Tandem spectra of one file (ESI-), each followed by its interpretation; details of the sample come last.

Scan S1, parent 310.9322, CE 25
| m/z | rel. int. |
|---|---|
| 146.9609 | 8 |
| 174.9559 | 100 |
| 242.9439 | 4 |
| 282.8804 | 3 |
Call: Reads as inorganic or metal-containing ion. Confidence 0.80. tR 119 s.

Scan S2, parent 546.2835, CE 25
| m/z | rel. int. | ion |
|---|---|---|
| 196.0382 | 9 |  |
| 214.0483 | 2 |  |
| 281.2496 | 100 | C18H33O2- |
| 478.2957 | 57 | C23H45NO7P- (loss of CHNaO2) |
| 546.2806 | 3 | C24H46NNaO9P- (precursor) |
Call: Likely the lipid LPE 18:1 (C23H46NO7P, [M-H+HCOONa]-). This ion alone may not settle the call. Confidence 0.81. tR 121 s.

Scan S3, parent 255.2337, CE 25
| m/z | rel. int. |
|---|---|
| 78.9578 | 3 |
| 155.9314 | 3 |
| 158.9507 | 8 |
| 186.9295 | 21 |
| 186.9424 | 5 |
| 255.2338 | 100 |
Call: Ion formula C16H31O2-; adduct and structure open. May be an in-source fragment. tR 119 s.

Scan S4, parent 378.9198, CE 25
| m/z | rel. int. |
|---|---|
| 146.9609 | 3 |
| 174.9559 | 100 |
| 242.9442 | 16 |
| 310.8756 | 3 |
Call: Reads as inorganic or metal-containing ion. Confidence 0.80. tR 119 s.

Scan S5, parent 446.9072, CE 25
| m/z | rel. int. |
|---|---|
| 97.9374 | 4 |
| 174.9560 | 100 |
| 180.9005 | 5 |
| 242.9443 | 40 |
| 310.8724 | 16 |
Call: Reads as inorganic or metal-containing ion. Confidence 0.80. tR 123 s.

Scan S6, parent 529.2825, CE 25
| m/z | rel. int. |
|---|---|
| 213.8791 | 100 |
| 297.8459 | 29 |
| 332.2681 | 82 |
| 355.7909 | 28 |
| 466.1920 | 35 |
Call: Tentative composition C30H41O8-. Much of the strong signal is not assigned to this ion. tR 122 s.

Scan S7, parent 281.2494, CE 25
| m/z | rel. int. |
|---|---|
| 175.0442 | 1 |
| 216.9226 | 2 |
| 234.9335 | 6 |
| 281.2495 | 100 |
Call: Ion formula C18H33O2-; adduct and structure open. tR 123 s.

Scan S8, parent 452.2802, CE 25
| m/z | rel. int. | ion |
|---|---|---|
| 196.0381 | 9 | C5H11NO5P- |
| 255.2338 | 100 | C16H31O2- (loss of C5H12NO5P) |
| 452.2802 | 29 | C21H43NO7P- (precursor) |
Call: Likely the lipid LPE 16:0 (C21H44NO7P, [M-H]-). Confidence 0.78. tR 122 s.

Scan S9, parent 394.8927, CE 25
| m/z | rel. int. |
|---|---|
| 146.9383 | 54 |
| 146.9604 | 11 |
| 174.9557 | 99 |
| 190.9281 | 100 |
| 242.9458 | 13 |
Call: Reads as inorganic or metal-containing ion. Confidence 0.80. tR 126 s.

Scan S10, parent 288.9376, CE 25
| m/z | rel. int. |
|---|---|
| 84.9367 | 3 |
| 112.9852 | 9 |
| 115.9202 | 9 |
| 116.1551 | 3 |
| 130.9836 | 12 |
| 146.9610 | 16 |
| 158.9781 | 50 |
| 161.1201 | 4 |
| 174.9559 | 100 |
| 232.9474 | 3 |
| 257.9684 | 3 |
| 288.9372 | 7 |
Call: Reads as inorganic or metal-containing ion. Confidence 0.80. tR 124 s.

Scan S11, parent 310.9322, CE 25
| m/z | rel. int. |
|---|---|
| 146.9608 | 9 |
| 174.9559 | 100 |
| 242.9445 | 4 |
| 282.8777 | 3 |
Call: Reads as inorganic or metal-containing ion. Confidence 0.80. tR 126 s.

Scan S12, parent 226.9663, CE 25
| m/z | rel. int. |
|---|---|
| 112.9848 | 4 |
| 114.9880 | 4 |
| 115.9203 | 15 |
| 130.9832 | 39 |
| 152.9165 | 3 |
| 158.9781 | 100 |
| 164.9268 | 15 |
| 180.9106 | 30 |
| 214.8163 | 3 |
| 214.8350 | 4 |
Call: Reads as inorganic or metal-containing ion. Confidence 0.80. tR 123 s.

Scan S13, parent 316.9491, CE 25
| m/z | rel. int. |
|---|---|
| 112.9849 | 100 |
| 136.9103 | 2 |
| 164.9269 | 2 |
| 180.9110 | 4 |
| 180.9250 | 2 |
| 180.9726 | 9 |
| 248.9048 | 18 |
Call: Reads as inorganic or metal-containing ion. Confidence 0.80. tR 126 s.

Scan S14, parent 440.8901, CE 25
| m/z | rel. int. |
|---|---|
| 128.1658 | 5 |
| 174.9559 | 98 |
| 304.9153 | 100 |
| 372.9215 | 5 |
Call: Reads as inorganic or metal-containing ion. Confidence 0.65. tR 125 s.

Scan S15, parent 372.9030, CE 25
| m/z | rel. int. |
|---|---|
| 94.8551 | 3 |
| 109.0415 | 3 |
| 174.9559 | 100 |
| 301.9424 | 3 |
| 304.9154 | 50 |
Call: Reads as inorganic or metal-containing ion. A better scan would help confirm this. Confidence 0.78. tR 125 s.

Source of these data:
Organism: Homo sapiens
Instrument: ABI Sciex 6600 TripleTOF
Study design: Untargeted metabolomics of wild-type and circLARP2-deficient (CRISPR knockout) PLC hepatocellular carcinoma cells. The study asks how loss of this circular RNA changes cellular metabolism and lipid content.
Material: Cultured cells
Genotype: wild type
Strain: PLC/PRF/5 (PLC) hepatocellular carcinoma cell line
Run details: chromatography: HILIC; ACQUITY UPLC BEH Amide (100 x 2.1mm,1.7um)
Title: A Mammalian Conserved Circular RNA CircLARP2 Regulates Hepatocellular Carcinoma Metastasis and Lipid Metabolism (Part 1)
